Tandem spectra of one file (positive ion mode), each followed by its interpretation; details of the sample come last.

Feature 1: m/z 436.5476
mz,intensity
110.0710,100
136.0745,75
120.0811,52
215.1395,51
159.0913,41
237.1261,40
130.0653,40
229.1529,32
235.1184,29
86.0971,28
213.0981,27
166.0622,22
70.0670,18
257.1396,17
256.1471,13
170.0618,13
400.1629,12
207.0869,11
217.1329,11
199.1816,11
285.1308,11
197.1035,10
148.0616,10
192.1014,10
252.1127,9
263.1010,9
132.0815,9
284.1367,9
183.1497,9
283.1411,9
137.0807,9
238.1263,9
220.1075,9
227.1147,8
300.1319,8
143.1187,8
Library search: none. Formula: undetermined. By mass alone: 159.0913 C10H11N2+, 148.0616 C6H6N5+, 130.0653 C9H8N+, 110.0710 C5H8N3+. Commonly read as 159.0913 (tryptophan immonium), 130.0653 (indole methylene), 110.0710 (histidine immonium), though other structures fit. RT = 3.4 min

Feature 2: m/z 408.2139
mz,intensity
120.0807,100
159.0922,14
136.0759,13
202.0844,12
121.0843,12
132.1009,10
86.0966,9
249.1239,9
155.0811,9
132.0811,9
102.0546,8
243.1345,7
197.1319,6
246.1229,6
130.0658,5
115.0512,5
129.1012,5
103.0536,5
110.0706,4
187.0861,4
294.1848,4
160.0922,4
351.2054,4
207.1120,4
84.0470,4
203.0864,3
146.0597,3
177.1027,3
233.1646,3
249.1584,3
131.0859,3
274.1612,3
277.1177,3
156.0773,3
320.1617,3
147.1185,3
Tentatively Phe-Ile-Glu, CCC(C)C(NC(=O)C(N)Cc1ccccc1)C(=O)NC(CCC(=O)O)C(=O)O or a related isomer (C20H29N3O6, [M+H]+). Estimated probability 0.52. RT = 3.5 min.
Peak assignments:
86.0966 = C5H12N+
102.0546 = C4H8NO2+
103.0536 = C8H7+
110.0706 = C5H8N3+
129.1012 = C6H13N2O+
130.0658 = C9H8N+
132.0811 = C9H10N+
132.1009 = C6H14NO2+
136.0759 = C8H10NO+
155.0811 = C7H11N2O2+
159.0922 = C10H11N2+
187.0861 = C11H11N2O+
197.1319 = C15H17+
243.1345 = C11H19N2O4+ (loss of C9H11NO2)
246.1229 = C13H16N3O2+ (loss of C7H14O4)
249.1239 = C13H17N2O3+ (loss of C7H13NO3)

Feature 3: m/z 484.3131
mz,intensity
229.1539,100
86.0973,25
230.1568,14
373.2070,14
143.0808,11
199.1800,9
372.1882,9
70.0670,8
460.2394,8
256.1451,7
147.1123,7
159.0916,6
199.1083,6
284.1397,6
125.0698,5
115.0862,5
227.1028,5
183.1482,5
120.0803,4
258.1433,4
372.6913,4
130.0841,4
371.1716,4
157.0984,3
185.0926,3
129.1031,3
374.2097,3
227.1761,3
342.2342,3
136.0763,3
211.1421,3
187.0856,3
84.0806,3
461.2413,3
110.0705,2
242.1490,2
Ion C23H42N5O6+, likely [M+H]+ of C23H41N5O6; structure open. Class: Polypeptides. Estimated probability 0.81. RT = 3.5 min.
Peak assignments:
86.0973 = C5H12N+
115.0862 = C5H11N2O+
143.0808 = C6H11N2O2+
147.1123 = C6H15N2O2+
159.0916 = C10H11N2+
183.1482 = C10H19N2O+
199.1083 = C9H15N2O3+
199.1800 = C11H23N2O+
227.1028 = C10H15N2O4+
229.1539 = C11H21N2O3+
372.1882 = C15H26N5O6+ (loss of C8H16)
373.2070 = C16H29N4O6+ (loss of C7H13N)

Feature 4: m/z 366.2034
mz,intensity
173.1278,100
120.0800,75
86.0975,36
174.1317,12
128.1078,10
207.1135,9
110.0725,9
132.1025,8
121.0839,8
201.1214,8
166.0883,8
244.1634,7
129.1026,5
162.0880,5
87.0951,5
Tentatively Ser-Leu-Phe, CC(C)CC(NC(=O)C(N)CO)C(=O)NC(Cc1ccccc1)C(=O)O or a related isomer (C18H27N3O5, [M+H]+). Class: Polypeptides. Estimated probability 0.52. RT = 3.4 min.
Peak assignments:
128.1078 = C7H14NO+
129.1026 = C6H13N2O+
132.1025 = C6H14NO2+
173.1278 = C8H17N2O2+ (loss of C10H11NO3)
207.1135 = C11H15N2O2+ (loss of C7H13NO3)
Structure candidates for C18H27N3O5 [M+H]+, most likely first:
26% Ser-Leu-Phe, CC(C)CC(NC(=O)C(N)CO)C(=O)NC(Cc1ccccc1)C(=O)O
7% Ser-Ile-Phe, CCC(C)C(NC(=O)C(N)CO)C(=O)NC(Cc1ccccc1)C(=O)O
67% none of these

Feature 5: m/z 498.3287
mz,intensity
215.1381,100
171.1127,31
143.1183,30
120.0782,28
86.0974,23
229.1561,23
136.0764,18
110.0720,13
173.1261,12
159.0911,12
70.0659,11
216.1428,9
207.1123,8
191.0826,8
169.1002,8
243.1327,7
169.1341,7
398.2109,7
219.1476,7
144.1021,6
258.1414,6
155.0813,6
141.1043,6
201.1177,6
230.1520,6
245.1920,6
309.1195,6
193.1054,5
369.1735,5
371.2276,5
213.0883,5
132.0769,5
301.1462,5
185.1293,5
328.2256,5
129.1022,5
Tentative composition C24H44N5O6+. Estimated probability 0.54. RT = 3.4 min.
Peak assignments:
70.0659 = C4H8N+
110.0720 = C5H8N3+
129.1022 = C6H13N2O+
132.0769 = C4H10N3O2+
136.0764 = C8H10NO+
143.1183 = C7H15N2O+
144.1021 = C7H14NO2+
155.0813 = C7H11N2O2+
159.0911 = C10H11N2+
169.1002 = C13H13+
169.1341 = C9H17N2O+
171.1127 = C8H15N2O2+
207.1123 = C11H15N2O2+
215.1381 = C10H19N2O3+
258.1414 = C6H20N5O6+
328.2256 = C21H30NO2+ (loss of C3H14N4O4)
371.2276 = C17H31N4O5+ (loss of C7H13NO)

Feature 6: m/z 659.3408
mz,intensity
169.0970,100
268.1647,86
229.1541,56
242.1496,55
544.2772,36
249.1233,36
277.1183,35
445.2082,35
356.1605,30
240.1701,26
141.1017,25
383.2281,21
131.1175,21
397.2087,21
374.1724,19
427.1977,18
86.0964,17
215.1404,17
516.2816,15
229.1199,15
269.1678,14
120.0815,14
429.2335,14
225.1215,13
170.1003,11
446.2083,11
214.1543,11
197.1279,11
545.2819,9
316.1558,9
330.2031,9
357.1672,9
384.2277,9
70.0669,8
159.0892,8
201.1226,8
Ion C32H47N6O9+, likely [M+H]+ of C32H46N6O9; structure open. Estimated probability 0.89. RT = 3.5 min.
Peak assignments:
86.0964 = C5H12N+
131.1175 = C6H15N2O+
141.1017 = C7H13N2O+
169.0970 = C8H13N2O2+
197.1279 = C10H17N2O2+
201.1226 = C9H17N2O3+
214.1543 = C10H20N3O2+
225.1215 = C9H15N5O2+•
229.1199 = C11H13N6+
229.1541 = C11H21N2O3+
240.1701 = C12H22N3O2+
242.1496 = C11H20N3O3+
249.1233 = C13H17N2O3+
268.1647 = C13H22N3O3+
316.1558 = C19H18N5+
356.1605 = C19H22N3O4+
357.1672 = C17H21N6O3+
384.2277 = C22H30N3O3+
397.2087 = C18H29N4O6+
427.1977 = C22H27N4O5+
429.2335 = C19H33N4O7+
445.2082 = C22H29N4O6+
446.2083 = C28H30O5+•
516.2816 = C26H38N5O6+ (loss of C6H9NO3)
Structure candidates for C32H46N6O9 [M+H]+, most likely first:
22% CC(NC(=O)C1CCCN1C(=O)C(Cc1ccccc1)NC(=O)C(N)CCC(=O)O)C(=O)NC(C(=O)N1CCCC1C(=O)O)C(C)C (in silico)
78% none of these

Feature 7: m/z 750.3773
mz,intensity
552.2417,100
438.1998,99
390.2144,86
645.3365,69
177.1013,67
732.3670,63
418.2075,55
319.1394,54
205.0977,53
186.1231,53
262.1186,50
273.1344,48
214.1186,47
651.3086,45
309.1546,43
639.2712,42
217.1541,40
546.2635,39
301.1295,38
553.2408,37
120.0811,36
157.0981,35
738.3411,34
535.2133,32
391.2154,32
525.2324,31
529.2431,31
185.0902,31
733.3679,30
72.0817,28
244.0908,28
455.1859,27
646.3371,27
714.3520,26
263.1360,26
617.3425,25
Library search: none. Formula: undetermined. Mass differences fit H2O to 732.3670. RT = 3.6 min

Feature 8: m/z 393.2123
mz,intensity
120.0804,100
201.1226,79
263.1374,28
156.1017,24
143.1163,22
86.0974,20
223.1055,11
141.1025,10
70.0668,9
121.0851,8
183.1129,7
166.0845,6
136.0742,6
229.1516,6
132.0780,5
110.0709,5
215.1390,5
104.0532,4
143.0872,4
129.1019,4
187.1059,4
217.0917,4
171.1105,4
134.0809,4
Tentatively Leu-Asn-Phe, CC(C)CC(N)C(=O)NC(CC(N)=O)C(=O)NC(Cc1ccccc1)C(=O)O or a related isomer (C19H28N4O5, [M+H]+). Class: Polypeptides. Estimated probability 0.51. RT = 3.3 min.
Peak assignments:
110.0709 = C5H8N3+
129.1019 = C6H13N2O+
141.1025 = C7H13N2O+
156.1017 = C8H14NO2+
183.1129 = C9H15N2O2+
201.1226 = C9H17N2O3+ (loss of C10H12N2O2)
215.1390 = C10H19N2O3+ (loss of C9H10N2O2)

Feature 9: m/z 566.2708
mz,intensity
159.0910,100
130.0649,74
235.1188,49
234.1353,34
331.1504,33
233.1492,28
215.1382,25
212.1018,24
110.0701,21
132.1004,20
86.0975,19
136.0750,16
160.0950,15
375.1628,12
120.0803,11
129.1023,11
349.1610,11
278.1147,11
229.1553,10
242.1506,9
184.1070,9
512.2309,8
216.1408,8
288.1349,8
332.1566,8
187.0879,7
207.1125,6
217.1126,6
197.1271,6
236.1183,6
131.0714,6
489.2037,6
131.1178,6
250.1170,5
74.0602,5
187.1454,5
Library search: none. Formula: undetermined. By mass alone: 159.0910 C10H11N2+, 131.1178 C6H15N2O+, 130.0649 C9H8N+, 129.1023 C6H13N2O+, 74.0602 C3H8NO+. Commonly read as 159.0910 (tryptophan immonium), 130.0649 (indole methylene), though other structures fit. RT = 3.5 min

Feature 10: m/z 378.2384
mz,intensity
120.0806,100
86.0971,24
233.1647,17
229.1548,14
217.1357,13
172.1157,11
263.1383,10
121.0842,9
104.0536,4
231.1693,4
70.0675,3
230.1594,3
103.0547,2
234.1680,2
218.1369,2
Tentatively Phe-Leu-Val, CC(C)CC(NC(=O)C(N)Cc1ccccc1)C(=O)NC(C(=O)O)C(C)C or a related isomer (C20H31N3O4, [M+H]+). Estimated probability 0.52. RT = 3.4 min.
Peak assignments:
86.0971 = C5H12N+
229.1548 = C11H21N2O3+ (loss of C9H11NO)
233.1647 = C14H21N2O+ (loss of C6H11NO3)
263.1383 = C14H19N2O3+ (loss of C6H13NO)

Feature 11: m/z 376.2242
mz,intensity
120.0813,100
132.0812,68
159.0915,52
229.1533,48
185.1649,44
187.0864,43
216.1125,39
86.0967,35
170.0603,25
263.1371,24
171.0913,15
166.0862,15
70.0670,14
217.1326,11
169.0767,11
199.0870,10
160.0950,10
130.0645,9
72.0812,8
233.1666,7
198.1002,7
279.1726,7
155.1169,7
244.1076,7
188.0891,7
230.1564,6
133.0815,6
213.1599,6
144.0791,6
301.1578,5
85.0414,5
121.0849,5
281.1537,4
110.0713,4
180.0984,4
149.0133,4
Ion C20H30N3O4+, likely [M+H]+ of C20H29N3O4; structure open. Estimated probability 0.70. RT = 3.5 min.
Peak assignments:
72.0812 = C4H10N+
86.0967 = C5H12N+
110.0713 = C5H8N3+
130.0645 = C9H8N+
132.0812 = C9H10N+
155.1169 = C8H15N2O+
159.0915 = C10H11N2+
166.0862 = C9H12NO2+
169.0767 = C11H9N2+
170.0603 = C11H8NO+
171.0913 = C11H11N2+
180.0984 = C5H14N3O4+ (loss of C15H16)
185.1649 = C10H21N2O+ (loss of C10H9NO3)
187.0864 = C11H11N2O+ (loss of C9H19NO3)
199.0870 = C12H11N2O+ (loss of C8H19NO3)
213.1599 = C11H21N2O2+ (loss of C9H9NO2)
216.1125 = C12H14N3O+ (loss of C8H16O3)
217.1326 = C13H17N2O+ (loss of C7H13NO3)
244.1076 = C13H14N3O2+ (loss of C7H16O2)
281.1537 = C19H21O2+ (loss of CH9N3O2)

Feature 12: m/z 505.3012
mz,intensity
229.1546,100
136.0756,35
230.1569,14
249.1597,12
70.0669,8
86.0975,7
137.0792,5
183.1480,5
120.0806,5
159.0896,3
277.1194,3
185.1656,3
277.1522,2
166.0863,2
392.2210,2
Tentatively CCC(C)C(NC(=O)C1CCCN1C(=O)C(NC(=O)C(N)Cc1ccc(O)cc1)C(C)CC)C(=O)O or a related isomer (C26H40N4O6, [M+H]+). Estimated probability 0.53. RT = 3.4 min.
Peak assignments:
136.0756 = C8H10NO+
183.1480 = C10H19N2O+
229.1546 = C11H21N2O3+
249.1597 = C14H21N2O2+

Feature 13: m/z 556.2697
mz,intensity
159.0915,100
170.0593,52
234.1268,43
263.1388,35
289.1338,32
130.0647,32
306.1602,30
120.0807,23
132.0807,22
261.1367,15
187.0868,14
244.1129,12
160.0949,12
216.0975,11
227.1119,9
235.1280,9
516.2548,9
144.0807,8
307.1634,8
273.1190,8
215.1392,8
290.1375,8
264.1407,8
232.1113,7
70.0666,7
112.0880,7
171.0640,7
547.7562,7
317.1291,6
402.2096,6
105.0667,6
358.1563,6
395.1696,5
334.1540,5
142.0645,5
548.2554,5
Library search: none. Formula: undetermined. By mass alone: 159.0915 C10H11N2+, 144.0807 C10H10N+, 142.0645 C10H8N+, 132.0807 C9H10N+, 130.0647 C9H8N+. Commonly read as 159.0915 (tryptophan immonium), 130.0647 (indole methylene), though other structures fit. RT = 3.5 min

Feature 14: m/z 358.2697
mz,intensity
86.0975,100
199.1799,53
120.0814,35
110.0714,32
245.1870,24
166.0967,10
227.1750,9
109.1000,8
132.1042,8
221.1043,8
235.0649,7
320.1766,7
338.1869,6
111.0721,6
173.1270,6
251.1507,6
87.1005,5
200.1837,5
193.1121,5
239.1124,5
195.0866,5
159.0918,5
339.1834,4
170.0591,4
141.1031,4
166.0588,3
Ion formula C18H36N3O4+; adduct and structure open. A better scan would help confirm this. RT = 3.5 min

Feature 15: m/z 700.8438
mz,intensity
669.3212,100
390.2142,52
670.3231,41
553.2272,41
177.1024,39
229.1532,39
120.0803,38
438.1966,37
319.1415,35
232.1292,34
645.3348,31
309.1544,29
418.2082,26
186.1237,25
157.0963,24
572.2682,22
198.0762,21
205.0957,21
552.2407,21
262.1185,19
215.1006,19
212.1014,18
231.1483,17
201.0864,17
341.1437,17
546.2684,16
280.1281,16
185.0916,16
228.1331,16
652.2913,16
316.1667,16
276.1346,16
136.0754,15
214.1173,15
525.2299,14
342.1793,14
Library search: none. Formula: undetermined. By mass alone: 136.0754 C8H10NO+. Commonly read as 136.0754 (tyrosine immonium), though other structures fit. RT = 3.4 min

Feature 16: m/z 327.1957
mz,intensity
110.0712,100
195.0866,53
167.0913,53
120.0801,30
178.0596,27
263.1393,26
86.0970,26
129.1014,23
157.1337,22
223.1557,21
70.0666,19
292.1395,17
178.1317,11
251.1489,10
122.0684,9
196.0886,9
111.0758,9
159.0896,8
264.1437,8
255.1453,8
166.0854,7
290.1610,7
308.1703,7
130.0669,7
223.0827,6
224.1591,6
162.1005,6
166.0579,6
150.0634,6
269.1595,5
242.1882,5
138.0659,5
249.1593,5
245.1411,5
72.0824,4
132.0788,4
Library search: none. Formula: undetermined. By mass alone: 167.0913 C6H15O5+, 157.1337 C8H17N2O+, 110.0712 C5H8N3+. Commonly read as 110.0712 (histidine immonium), though other structures fit. RT = 3.3 min

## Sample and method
Species: Mus musculus
MS platform: impact
Study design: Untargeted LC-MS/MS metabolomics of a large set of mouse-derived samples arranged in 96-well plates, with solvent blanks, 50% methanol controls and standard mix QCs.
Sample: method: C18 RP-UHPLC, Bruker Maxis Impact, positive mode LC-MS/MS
